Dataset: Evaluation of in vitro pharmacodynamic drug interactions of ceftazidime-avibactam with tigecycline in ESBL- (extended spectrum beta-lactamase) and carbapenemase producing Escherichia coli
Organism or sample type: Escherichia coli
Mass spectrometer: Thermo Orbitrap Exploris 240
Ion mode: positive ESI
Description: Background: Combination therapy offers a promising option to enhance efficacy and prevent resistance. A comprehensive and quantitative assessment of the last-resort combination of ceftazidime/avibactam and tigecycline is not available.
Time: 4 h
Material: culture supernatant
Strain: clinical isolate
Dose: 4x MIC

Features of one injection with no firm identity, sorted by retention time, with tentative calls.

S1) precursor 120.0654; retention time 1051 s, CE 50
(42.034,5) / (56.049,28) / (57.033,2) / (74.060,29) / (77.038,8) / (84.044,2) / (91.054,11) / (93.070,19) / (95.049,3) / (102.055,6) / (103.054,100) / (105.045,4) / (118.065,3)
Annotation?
Composition C4H10NO3+; not identified further.

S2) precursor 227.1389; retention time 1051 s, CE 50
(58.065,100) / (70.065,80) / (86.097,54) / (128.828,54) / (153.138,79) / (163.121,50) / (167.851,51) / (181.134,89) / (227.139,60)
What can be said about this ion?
C11H19N2O3+; most likely C11H18N2O3 as [M+H]+. No structure assigned.
Assigned peaks: 227.139: C11H19N2O3+ (precursor) | 181.134: C10H17N2O+ (CH2O2 lost) | 153.138: C9H17N2+ (C2H2O3 lost) | 86.097: C5H12N+ | 70.065: C4H8N+ | 58.065: C3H8N+
Candidates for C11H18N2O3 [M+H]+, with the chance of each: 6% Staphyloamide A, CCC(C)C1NC(=O)C2(O)CCCN2C1=O | 5% cyclo(2-Hydroxy-Pro-Leu), CC(C)CC1NC(=O)C2(O)CCCN2C1=O | 4% CCC(C)C1NC(=O)C2CCC(O)N2C1=O | 85% other

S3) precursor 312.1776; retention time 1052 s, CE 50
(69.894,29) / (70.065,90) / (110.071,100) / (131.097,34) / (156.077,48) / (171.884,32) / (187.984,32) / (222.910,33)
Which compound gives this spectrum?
C12H22N7O3+; most likely C12H21N7O3 as [M+H]+. No structure assigned. This scan alone may not settle the call.
Assigned peaks: 156.077: C6H10N3O2+ | 110.071: C5H8N3+ | 70.065: C4H8N+
Candidates for C12H21N7O3 [M+H]+, with the chance of each: 38% histidylarginine, NC(N)=NCCCC(NC(=O)C(N)Cc1cnc[nH]1)C(=O)O | 62% other

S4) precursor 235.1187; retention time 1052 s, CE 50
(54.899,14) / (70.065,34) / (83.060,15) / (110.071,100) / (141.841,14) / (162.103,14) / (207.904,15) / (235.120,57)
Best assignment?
[M+H]+ of C11H14N4O2, probably Cyclo(his-pro), O=C1C(Cc2cnc[nH]2)N=C(O)C2CCCN12.
Assigned peaks: 235.120: C11H15N4O2+ (precursor) | 162.103: C9H12N3+ (C2H3NO2 lost) | 110.071: C5H8N3+ histidine immonium | 83.060: C4H7N2+ (*Cc1cnc[nH]1) | 70.065: C4H8N+ pyrrolinium (proline/pyrrolidine immonium)
Candidates for C11H14N4O2 [M+H]+, with the chance of each: 82% Cyclo(his-pro), O=C1C(Cc2cnc[nH]2)N=C(O)C2CCCN12 | 18% other

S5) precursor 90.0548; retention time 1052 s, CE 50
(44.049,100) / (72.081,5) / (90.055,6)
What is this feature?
[M+H]+ of C3H7NO2; best candidate, uncertain: Alanine, CC(N)C(=O)O.
Assigned peaks: 90.055: C3H8NO2+ (precursor) | 44.049: C2H6N+ (CH2O2 lost)
Candidates for C3H7NO2 [M+H]+, with the chance of each: 51% Alanine, CC(N)C(=O)O | 13% Sarcosine, CNCC(=O)O | 36% other

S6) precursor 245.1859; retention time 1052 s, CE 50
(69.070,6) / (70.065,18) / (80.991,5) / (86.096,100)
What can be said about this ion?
Tentatively H-Leu-Ile-OH, CCC(C)C(NC(=O)C(N)CC(C)C)C(=O)O or a related isomer (C12H24N2O3, [M+H]+).
Assigned peaks: 86.096: C5H12N+ | 70.065: C4H8N+ | 69.070: C5H9+

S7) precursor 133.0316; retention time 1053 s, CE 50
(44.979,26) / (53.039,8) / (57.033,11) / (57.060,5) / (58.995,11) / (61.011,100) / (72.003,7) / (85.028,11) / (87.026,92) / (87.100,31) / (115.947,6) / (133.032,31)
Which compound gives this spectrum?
C5H9O2S+; most likely C5H8O2S as [M+H]+. No structure assigned. The spectrum may be mixed.
Assigned peaks: 133.032: C5H9O2S+ (precursor) | 87.026: C4H7S+ (CH2O2 lost) | 85.028: C4H5O2+ (CH4S lost) | 61.011: C2H5S+ (C3H4O2 lost) | 58.995: C2H3S+ (C3H6O2 lost) | 57.033: C3H5O+ (C2H4OS lost) | 53.039: C4H5+ (CH4O2S lost) | 44.979: CHS+ (C4H8O2 lost)
Candidates for C5H8O2S [M+H]+, with the chance of each: 19% 3-methylsulfanyloxolan-2-one, CSC1CCOC1=O | 81% other

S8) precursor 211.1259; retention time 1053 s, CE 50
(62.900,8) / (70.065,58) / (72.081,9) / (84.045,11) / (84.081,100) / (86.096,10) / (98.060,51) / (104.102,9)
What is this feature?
Fragments with one fitting formula: 86.096 C5H12N+, 84.081 C5H10N+, 72.081 C4H10N+, 70.065 C4H8N+. Often a marker: 84.081 (lysine or pipecolate immonium), 70.065 (proline immonium); isomers are possible. No confident formula. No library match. The spectrum may be mixed.

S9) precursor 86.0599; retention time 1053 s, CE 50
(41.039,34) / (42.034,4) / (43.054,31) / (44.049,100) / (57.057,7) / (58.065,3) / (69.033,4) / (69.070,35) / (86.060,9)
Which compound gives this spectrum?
C4H8NO+; most likely C4H7NO as [M+H]+. No structure assigned. The spectrum may be mixed.
Assigned peaks: 86.060: C4H8NO+ (precursor) | 69.033: C4H5O+ (NH3 lost) | 44.049: C2H6N+ (C2H2O lost) | 43.054: C3H7+ (HNCO lost) | 42.034: C2H4N+ (C2H4O lost) | 41.039: C3H5+ (CH3NO lost)
Candidates for C4H7NO [M+H]+, with the chance of each: 10% pyrrolidin-3-one, O=C1CCNC1 | 3% 2-methylazetidin-3-one, CC1NCC1=O | 87% other

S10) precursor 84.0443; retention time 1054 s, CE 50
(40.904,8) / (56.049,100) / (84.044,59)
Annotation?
Composition C4H6NO+; not identified further. This scan alone may not settle the call. The spectrum may be mixed.
Assigned peaks: 84.044: C4H6NO+ (precursor) | 56.049: C3H6N+ (CO lost)

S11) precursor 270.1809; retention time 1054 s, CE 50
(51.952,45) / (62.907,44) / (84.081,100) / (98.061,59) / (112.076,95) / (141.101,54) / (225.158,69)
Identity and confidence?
Composition C13H24N3O3+; not identified further. This scan alone may not settle the call.
Assigned peaks: 141.101: C7H13N2O+ | 112.076: C6H10NO+ | 98.061: C5H8NO+ | 84.081: C5H10N+

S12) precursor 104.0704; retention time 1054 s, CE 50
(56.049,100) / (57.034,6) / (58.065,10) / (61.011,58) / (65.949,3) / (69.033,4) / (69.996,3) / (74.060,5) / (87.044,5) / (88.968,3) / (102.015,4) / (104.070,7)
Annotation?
C4H10NO2+; most likely C4H9NO2 as [M+H]+. No structure assigned.
Assigned peaks: 104.070: C4H10NO2+ (precursor) | 87.044: C4H7O2+ (NH3 lost) | 74.060: C3H8NO+ (CH2O lost) | 58.065: C3H8N+ (CH2O2 lost) | 57.034: C3H5O+ (CH5NO lost) | 56.049: C3H6N+ (CH4O2 lost)
Candidates for C4H9NO2 [M+H]+, with the chance of each: 11% (3-aminooxetan-3-yl)methanol, NC1(CO)COC1 | 89% other

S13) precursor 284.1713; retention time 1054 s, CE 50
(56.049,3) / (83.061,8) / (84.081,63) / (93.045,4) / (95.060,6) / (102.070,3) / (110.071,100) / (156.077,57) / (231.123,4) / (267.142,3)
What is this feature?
[M+H]+ of C12H21N5O3; probably lysylhistidine, NCCCCC(N)C(=O)NC(Cc1cnc[nH]1)C(=O)O or a near isomer.
Assigned peaks: 231.123: C12H15N4O+ (2 H2O + NH3 lost) | 156.077: C6H10N3O2+ | 110.071: C5H8N3+ | 95.060: C5H7N2+ | 84.081: C5H10N+ | 83.061: C4H7N2+
Candidates for C12H21N5O3 [M+H]+, with the chance of each: 72% lysylhistidine, NCCCCC(N)C(=O)NC(Cc1cnc[nH]1)C(=O)O | 28% other

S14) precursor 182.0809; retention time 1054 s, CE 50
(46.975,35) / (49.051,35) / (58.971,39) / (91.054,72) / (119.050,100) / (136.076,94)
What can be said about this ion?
C9H12NO3+; most likely C9H11NO3 as [M+H]+. No structure assigned. Class: Carboxylic acids and derivatives. This scan alone may not settle the call.
Assigned peaks: 136.076: C8H10NO+ (CH2O2 lost) | 119.050: C8H7O+ (CH5NO2 lost) | 91.054: C7H7+ (C2H5NO3 lost)
Candidates for C9H11NO3 [M+H]+, with the chance of each: 39% Tyrosine, NC(Cc1ccc(O)cc1)C(=O)O | 3% 3-Hydroxyphenylalanine, NC(Cc1cccc(O)c1)C(=O)O | 58% other

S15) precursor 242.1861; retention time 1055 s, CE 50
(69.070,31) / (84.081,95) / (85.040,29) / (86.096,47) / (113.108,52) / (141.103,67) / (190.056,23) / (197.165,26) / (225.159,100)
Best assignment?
C12H24N3O2+; most likely C12H23N3O2 as [M+H]+. No structure assigned.
Assigned peaks: 225.159: C12H21N2O2+ (NH3 lost) | 197.165: C11H21N2O+ (CH3NO lost) | 141.103: C7H13N2O+ | 113.108: C6H13N2+ | 86.096: C5H12N+ | 85.040: C3H5N2O+ | 84.081: C5H10N+ | 69.070: C5H9+
Candidates for C12H23N3O2 [M+H]+, with the chance of each: 34% 3-(4-aminobutyl)-6-(2-methylpropyl)piperazine-2,5-dione, CC(C)CC1NC(=O)C(CCCCN)NC1=O | 12% 3-(4-aminobutyl)-6-[(2S)-butan-2-yl]piperazine-2,5-dione, CCC(C)C1NC(=O)C(CCCCN)NC1=O (in silico) | 54% other

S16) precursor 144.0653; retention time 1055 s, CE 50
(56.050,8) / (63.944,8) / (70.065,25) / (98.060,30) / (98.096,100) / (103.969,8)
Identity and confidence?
C6H10NO3+; most likely C6H9NO3 as [M+H]+. No structure assigned. Some main peaks are unassigned, so the spectrum may be mixed. The spectrum may be mixed.

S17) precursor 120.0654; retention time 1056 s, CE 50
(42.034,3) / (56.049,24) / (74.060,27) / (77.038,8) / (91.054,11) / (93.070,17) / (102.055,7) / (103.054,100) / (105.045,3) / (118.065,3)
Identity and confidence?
Composition C4H10NO3+; not identified further.

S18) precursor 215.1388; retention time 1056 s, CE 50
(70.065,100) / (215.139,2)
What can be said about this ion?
[M+H]+ of C10H18N2O3; probably H-Pro-Val-OH, CC(C)C(NC(=O)C1CCCN1)C(=O)O or a near isomer.
Assigned peaks: 215.139: C10H19N2O3+ (precursor) | 70.065: C4H8N+
Candidates for C10H18N2O3 [M+H]+, with the chance of each: 78% H-Pro-Val-OH, CC(C)C(NC(=O)C1CCCN1)C(=O)O | 22% other

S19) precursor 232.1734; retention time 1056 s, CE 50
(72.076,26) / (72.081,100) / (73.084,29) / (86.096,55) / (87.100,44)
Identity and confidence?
Tentatively ValylIsoleucine, CCC(C)C(NC(=O)C(N)C(C)C)C(=O)O or a related isomer (C11H22N2O3, [M+H]+). Class: Carboxylic acids and derivatives. The selected precursor is its M+1 isotope peak.
